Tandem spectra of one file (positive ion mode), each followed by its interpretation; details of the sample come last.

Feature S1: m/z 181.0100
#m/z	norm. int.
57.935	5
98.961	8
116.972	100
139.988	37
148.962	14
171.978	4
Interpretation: Likely inorganic or metal-containing ion. Observed at 643 s.

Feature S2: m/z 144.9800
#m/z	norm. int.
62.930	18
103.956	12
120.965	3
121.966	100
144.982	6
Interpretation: Likely inorganic or metal-containing ion. This scan alone may not settle the call. Observed at 648 s.

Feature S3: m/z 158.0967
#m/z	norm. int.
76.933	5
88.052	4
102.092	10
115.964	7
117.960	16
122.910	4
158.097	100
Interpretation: Likely inorganic or metal-containing ion. This scan alone may not settle the call. Observed at 649 s.

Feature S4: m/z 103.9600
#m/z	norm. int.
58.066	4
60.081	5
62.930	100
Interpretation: Likely inorganic or metal-containing ion. This scan alone may not settle the call. Observed at 650 s.

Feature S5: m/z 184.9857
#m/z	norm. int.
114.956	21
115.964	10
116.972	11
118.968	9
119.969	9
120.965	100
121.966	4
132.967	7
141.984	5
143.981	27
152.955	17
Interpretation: Likely inorganic or metal-containing ion. Observed at 651 s.

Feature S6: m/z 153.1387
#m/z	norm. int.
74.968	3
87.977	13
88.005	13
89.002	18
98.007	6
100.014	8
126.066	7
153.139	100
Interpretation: Ion formula probably C9H17N2+. This scan alone may not settle the call. Observed at 653 s.

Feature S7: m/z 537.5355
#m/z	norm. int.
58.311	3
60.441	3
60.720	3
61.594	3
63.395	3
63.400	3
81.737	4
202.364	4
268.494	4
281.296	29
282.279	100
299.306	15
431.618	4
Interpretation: Likely N-[2-(hexadecanoylamino)ethyl]hexadecanamide, CCCCCCCCCCCCCCCC(=O)NCCNC(=O)CCCCCCCCCCCCCCC or a close isomer (C34H68N2O2, [M+H]+). Likely class: Fatty Acyls. Observed at 661 s.
Fragment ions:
  299.306 C18H39N2O+
  282.279 C18H36NO+
  281.296 C18H37N2+
Chance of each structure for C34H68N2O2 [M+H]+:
  N-[2-(hexadecanoylamino)ethyl]hexadecanamide, CCCCCCCCCCCCCCCC(=O)NCCNC(=O)CCCCCCCCCCCCCCC: 0.73
  2-hexyl-N-[2-(2-hexyldecanoylamino)ethyl]decanamide, CCCCCCCCC(CCCCCC)C(=O)NCCNC(=O)C(CCCCCC)CCCCCCCC: 0.04
  not listed: 0.23

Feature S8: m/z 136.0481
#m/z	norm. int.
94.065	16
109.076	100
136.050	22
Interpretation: Ion formula probably C4H7N3NaO+. This ion alone may not settle the call. Observed at 663 s.

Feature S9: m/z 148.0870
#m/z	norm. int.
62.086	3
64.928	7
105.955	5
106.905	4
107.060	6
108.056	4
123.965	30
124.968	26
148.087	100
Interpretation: Ion formula probably C8H10N3+. Observed at 664 s.

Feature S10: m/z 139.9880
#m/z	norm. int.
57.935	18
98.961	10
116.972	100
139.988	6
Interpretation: Likely inorganic or metal-containing ion. Observed at 665 s.

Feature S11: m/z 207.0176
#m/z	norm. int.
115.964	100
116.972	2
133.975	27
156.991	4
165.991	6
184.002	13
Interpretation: Likely inorganic or metal-containing ion. This scan alone may not settle the call. Observed at 665 s.

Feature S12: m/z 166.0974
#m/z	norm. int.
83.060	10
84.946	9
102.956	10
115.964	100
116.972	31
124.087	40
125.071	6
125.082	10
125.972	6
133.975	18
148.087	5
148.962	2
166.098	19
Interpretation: Composition C8H12N3O+; not identified further. This scan alone may not settle the call. Much of the strong signal is not assigned to this ion. Observed at 670 s.

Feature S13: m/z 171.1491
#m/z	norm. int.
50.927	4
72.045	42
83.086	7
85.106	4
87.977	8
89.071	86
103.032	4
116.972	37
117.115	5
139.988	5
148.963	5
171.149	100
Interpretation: [M+H]+ of C9H18N2O; best candidate, uncertain: 3-Cyclohexyl-1,1-dimethylurea, CN(C)C(=O)NC1CCCCC1. Observed at 671 s.
Fragment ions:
  171.149 C9H19N2O+ precursor
  89.071 C3H9N2O+ loss of C6H10
  83.086 C6H11+ loss of C3H8N2O
  72.045 C3H6NO+ loss of C6H13N
Chance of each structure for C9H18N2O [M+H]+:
  3-Cyclohexyl-1,1-dimethylurea, CN(C)C(=O)NC1CCCCC1: 0.56
  not listed: 0.44

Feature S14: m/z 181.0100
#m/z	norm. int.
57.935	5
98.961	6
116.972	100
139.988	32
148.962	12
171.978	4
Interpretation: Likely inorganic or metal-containing ion. Observed at 673 s.

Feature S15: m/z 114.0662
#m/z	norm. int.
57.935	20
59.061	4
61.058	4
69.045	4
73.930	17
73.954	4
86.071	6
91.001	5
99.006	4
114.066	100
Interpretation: Ion formula probably C4H8N3O+. Observed at 676 s.

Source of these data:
Acquired on: Q Exactive
This injection: run type: blank
Title: ABX 3D Mouse Plates 22-28
